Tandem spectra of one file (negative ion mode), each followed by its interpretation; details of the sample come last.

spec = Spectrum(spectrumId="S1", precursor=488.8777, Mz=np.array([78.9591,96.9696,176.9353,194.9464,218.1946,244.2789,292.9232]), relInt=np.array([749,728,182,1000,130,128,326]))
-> Likely inorganic or metal-containing ion. Confidence 0.80. Elutes at 9.3 min. CE 57.

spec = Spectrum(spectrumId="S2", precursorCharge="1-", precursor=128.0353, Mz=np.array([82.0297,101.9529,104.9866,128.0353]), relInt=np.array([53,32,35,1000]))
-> Composition C5H6NO3-; not identified further. Elutes at 9.3 min. CE 57.

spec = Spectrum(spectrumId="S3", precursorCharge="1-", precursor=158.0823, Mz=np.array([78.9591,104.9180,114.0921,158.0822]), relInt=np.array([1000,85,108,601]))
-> Composition C7H12NO3-; not identified further. A better scan would help confirm this. Much of the strong signal is not assigned to this ion. Elutes at 9.3 min. CE 57.

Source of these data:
Source given for the study: Eggerthella lenta
Instrument: Thermo Q Exactive HF hybrid Orbitrap
Run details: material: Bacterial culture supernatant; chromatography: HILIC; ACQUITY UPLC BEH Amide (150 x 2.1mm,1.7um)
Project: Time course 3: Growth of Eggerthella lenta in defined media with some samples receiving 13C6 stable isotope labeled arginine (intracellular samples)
